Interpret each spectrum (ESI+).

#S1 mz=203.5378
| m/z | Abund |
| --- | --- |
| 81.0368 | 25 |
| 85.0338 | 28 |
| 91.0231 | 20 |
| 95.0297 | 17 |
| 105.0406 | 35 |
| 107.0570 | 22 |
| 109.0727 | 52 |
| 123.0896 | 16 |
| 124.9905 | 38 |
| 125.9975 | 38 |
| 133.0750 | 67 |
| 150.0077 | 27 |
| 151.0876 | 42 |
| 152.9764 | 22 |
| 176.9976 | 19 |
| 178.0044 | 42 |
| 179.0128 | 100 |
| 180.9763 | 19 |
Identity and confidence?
Formula: undetermined. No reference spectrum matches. It comes off at 2.7 min.

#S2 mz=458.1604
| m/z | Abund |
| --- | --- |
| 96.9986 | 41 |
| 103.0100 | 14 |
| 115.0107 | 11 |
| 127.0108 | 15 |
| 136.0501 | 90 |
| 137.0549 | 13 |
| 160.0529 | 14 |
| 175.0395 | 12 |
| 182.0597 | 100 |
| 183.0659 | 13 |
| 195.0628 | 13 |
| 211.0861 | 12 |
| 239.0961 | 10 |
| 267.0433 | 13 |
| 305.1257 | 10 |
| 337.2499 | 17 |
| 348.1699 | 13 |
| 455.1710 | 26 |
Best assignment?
Ranked ion formulas (unconfirmed): C19H28N3O8S+ 0.50. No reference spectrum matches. It comes off at 1.4 min.

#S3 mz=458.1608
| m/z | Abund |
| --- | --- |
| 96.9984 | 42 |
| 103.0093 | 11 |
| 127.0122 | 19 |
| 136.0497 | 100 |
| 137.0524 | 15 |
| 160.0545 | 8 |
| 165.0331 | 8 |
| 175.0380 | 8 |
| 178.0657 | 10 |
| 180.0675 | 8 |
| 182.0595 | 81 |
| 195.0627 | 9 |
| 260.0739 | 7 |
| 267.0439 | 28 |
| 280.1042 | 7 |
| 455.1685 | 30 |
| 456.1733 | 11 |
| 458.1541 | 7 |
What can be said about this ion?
Ranked ion formulas (unconfirmed): C19H28N3O8S+ 0.11. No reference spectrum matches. It comes off at 1.5 min.

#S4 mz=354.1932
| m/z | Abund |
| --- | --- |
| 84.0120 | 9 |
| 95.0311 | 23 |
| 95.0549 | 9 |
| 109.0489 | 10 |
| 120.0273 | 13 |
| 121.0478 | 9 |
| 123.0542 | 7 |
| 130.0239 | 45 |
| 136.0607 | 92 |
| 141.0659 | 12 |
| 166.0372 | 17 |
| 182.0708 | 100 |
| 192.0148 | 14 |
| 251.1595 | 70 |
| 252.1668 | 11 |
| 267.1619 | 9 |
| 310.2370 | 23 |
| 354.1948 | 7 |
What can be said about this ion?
Low-mass fragments fit 141.0659 C6H9N2O2+, 109.0489 C3H9O4+. Formula: undetermined. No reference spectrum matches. It comes off at 2.0 min.

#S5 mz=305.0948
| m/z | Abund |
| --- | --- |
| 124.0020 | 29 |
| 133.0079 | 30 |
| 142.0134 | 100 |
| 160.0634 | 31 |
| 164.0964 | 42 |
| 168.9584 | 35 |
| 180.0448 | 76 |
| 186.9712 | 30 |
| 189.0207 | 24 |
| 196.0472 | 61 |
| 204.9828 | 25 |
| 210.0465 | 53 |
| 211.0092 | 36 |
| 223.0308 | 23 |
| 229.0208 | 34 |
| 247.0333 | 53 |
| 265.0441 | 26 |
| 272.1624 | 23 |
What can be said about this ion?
Likely calcium adduct ion: CaC9H21N4O3S+. (p = 0.55). It comes off at 2.4 min.

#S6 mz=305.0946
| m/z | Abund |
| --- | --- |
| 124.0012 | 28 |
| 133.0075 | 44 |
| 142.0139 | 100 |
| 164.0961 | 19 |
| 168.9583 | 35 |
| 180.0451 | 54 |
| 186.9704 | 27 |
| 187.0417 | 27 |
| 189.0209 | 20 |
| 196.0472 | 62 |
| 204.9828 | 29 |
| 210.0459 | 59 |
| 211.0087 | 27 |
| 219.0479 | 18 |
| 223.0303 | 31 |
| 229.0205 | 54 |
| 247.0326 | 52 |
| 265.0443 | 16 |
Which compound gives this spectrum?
Likely calcium adduct ion: CaC9H21N4O3S+. (p = 0.55). It comes off at 2.3 min.

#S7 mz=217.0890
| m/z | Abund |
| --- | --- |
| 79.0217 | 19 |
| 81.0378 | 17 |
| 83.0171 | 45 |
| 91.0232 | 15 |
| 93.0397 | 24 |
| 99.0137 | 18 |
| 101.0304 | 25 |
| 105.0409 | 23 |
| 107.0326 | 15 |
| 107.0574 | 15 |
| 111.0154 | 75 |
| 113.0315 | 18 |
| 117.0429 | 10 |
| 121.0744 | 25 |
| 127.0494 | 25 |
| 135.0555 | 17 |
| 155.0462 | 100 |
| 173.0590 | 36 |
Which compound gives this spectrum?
Formula: undetermined. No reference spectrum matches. It comes off at 2.8 min.

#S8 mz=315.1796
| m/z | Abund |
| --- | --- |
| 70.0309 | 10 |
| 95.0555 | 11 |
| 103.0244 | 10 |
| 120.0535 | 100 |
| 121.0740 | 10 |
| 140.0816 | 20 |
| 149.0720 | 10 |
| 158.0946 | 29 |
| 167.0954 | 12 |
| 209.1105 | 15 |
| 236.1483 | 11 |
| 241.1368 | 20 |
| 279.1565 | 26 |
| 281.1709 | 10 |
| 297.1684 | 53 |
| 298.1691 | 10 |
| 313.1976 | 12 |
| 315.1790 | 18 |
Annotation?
Neutral losses: H2O to 297.1684. Low-mass fragments fit 140.0816 C6H10N3O+. Formula: undetermined. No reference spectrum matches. It comes off at 2.9 min.

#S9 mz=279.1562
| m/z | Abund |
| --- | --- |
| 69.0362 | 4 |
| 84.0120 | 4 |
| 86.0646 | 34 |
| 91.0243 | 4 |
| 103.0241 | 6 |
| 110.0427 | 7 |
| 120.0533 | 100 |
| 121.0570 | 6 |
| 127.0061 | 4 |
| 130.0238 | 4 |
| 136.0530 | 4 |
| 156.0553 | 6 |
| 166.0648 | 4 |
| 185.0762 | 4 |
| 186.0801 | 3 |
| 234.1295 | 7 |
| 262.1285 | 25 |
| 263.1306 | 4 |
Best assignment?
Neutral losses: NH3 to 262.1285. Low-mass fragments fit 156.0553 C9H6N3+. Formula: undetermined. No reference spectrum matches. It comes off at 2.6 min.

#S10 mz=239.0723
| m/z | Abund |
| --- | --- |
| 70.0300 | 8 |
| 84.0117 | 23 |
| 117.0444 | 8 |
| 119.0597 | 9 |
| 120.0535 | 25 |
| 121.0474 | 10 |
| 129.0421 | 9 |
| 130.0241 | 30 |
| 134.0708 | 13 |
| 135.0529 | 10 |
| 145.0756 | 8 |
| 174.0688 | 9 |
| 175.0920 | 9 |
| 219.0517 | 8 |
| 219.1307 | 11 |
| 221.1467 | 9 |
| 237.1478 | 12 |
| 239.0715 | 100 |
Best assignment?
Low-mass fragments fit 134.0708 C7H8N3+. Formula: undetermined. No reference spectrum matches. It comes off at 2.8 min.

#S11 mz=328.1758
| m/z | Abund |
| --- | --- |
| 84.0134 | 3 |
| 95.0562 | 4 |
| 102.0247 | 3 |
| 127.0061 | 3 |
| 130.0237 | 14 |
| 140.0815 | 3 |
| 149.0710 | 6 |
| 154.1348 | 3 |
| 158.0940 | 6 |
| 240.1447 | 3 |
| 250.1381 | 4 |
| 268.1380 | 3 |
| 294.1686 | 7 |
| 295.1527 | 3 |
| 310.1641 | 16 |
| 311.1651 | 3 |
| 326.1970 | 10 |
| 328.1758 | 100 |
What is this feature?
Neutral losses: H2O to 310.1641. Low-mass fragments fit 140.0815 C6H10N3O+. Formula: undetermined. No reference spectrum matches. It comes off at 2.9 min.

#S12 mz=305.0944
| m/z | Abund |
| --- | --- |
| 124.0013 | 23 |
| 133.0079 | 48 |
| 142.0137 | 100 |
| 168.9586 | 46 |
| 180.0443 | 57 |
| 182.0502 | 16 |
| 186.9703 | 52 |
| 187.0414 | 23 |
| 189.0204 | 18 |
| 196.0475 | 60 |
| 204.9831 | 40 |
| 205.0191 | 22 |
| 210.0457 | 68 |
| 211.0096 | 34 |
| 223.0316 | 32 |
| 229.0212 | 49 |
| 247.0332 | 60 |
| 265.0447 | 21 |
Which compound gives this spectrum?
Likely calcium adduct ion: CaC9H21N4O3S+. (p = 0.55). It comes off at 2.3 min.

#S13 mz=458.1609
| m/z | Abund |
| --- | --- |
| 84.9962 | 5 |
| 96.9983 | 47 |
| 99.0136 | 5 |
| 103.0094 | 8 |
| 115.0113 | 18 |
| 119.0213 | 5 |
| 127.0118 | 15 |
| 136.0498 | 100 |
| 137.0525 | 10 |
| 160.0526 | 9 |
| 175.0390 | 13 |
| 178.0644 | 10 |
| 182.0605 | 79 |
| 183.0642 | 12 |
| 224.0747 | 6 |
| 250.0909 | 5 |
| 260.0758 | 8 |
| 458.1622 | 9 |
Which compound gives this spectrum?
Ranked ion formulas (unconfirmed): C19H28N3O8S+ 0.13. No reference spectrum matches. It comes off at 1.7 min.

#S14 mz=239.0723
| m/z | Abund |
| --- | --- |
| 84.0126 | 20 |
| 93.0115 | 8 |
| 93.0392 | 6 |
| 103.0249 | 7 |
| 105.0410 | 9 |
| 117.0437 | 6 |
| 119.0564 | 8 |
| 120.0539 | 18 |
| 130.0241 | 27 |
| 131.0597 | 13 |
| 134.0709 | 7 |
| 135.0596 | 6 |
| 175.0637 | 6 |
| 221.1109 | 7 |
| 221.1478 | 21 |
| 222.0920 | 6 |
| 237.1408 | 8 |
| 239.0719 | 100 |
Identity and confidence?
Low-mass fragments fit 134.0709 C7H8N3+. Formula: undetermined. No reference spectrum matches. It comes off at 2.8 min.

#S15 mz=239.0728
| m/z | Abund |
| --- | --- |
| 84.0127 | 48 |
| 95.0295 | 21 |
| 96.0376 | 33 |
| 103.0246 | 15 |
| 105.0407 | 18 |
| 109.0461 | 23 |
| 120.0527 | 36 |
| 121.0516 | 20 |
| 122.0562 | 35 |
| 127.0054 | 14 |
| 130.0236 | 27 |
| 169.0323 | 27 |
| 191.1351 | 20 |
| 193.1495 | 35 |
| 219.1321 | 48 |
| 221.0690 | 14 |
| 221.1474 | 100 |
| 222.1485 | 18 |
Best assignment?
Formula: undetermined. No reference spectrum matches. It comes off at 2.8 min.

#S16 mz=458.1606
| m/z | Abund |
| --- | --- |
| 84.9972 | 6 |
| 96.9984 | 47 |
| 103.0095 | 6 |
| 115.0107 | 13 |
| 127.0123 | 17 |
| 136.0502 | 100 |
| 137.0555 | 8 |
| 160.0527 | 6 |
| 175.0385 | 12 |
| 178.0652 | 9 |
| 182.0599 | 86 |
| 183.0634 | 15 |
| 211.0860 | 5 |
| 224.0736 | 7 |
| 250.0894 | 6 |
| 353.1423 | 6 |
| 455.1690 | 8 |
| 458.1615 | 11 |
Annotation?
Ranked ion formulas (unconfirmed): C19H28N3O8S+ 0.24. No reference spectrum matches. It comes off at 1.7 min.

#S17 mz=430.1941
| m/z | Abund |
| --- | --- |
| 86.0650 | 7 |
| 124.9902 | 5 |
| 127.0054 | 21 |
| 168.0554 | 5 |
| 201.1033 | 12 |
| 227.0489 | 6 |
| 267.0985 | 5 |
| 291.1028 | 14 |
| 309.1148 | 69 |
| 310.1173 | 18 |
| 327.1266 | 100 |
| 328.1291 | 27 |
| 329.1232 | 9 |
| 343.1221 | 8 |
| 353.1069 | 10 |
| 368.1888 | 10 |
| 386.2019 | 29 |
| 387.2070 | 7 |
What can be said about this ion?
Neutral losses: CO2 to 386.2019. Low-mass fragments fit 168.0554 C10H6N3+. Formula: undetermined. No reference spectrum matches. It comes off at 1.4 min.

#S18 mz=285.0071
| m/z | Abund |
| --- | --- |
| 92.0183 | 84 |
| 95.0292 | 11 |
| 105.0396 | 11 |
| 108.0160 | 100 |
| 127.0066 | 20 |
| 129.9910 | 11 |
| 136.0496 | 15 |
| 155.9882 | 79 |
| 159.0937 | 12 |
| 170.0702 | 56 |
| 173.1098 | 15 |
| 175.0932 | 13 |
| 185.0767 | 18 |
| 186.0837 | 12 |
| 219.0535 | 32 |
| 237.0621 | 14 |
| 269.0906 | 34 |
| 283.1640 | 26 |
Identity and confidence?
Formula: undetermined. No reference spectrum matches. It comes off at 2.8 min.

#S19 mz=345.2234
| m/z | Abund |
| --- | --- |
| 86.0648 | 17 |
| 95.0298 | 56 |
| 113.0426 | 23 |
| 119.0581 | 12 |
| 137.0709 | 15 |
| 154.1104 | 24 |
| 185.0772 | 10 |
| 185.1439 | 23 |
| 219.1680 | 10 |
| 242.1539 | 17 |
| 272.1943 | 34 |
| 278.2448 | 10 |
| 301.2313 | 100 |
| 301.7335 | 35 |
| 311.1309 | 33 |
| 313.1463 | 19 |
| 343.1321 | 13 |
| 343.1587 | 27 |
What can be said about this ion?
Formula: undetermined. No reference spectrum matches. It comes off at 2.9 min.

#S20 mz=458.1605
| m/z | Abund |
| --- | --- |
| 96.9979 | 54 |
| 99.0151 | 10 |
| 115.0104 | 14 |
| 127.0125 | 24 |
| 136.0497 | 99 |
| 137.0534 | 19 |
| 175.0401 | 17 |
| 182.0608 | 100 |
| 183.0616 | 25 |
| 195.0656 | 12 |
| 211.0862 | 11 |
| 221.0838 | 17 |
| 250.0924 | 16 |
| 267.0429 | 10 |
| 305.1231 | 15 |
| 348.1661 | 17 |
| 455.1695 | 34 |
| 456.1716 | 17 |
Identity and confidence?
Ranked ion formulas (unconfirmed): C19H28N3O8S+ 0.12. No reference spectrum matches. It comes off at 1.5 min.

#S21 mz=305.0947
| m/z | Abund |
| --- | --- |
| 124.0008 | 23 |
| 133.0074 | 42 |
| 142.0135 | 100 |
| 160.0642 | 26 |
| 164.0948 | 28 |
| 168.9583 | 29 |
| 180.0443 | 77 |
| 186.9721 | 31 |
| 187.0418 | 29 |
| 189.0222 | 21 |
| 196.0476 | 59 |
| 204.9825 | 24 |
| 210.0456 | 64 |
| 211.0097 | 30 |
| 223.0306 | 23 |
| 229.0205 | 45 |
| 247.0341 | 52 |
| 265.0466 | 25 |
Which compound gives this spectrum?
Likely calcium adduct ion: CaC9H21N4O3S+. (p = 0.55). It comes off at 2.4 min.

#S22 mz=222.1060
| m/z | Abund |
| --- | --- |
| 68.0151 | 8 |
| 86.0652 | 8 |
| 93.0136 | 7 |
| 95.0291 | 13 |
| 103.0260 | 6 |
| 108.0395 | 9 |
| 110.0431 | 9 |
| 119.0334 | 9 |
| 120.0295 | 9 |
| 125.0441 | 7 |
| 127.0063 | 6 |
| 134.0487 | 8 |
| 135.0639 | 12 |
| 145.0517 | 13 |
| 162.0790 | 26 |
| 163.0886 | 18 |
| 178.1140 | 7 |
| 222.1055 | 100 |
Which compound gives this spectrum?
Formula: undetermined. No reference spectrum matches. It comes off at 2.3 min.

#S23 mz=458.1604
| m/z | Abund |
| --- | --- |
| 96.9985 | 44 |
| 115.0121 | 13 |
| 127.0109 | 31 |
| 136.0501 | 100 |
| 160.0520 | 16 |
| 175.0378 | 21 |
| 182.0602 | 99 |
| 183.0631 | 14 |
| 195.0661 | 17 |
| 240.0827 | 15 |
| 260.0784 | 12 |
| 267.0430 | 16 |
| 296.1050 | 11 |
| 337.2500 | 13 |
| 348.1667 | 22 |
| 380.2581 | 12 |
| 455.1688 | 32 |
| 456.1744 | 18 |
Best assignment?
Neutral losses: C6H10O5 to 296.1050. Ranked ion formulas (unconfirmed): C19H28N3O8S+ 0.15. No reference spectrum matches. It comes off at 1.4 min.

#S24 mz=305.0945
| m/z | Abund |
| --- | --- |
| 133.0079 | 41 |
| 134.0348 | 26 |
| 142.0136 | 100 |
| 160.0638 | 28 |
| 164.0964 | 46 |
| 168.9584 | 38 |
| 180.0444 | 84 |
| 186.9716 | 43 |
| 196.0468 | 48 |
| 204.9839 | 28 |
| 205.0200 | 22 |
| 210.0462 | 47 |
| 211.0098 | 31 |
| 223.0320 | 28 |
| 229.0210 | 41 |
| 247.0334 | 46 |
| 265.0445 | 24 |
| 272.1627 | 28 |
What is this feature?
Likely calcium adduct ion: CaC9H21N4O3S+. (p = 0.55). It comes off at 2.4 min.

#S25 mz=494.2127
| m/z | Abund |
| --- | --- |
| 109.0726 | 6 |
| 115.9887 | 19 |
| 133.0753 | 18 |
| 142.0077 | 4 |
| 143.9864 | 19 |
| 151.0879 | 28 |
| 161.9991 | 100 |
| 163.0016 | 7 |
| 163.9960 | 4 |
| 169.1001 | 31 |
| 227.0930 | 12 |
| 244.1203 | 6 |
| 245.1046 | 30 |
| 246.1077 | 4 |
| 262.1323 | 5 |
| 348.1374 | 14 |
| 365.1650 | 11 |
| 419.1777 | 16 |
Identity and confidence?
Neutral losses: C2H5NO2 to 419.1777. Low-mass fragments fit 133.0753 C8H9N2+. Formula: undetermined. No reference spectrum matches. It comes off at 2.7 min.

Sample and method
Organism or sample type: Stereopsis humphreyi
Mass spectrometer: impact HD
Setting: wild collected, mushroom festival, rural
Extract: methanol
Material: mushroom fruiting body tissue
Project: Mount Pisgah Mushrooms 2019 Samples
Keywords: Mushrooms, Mount Pisgah
Repository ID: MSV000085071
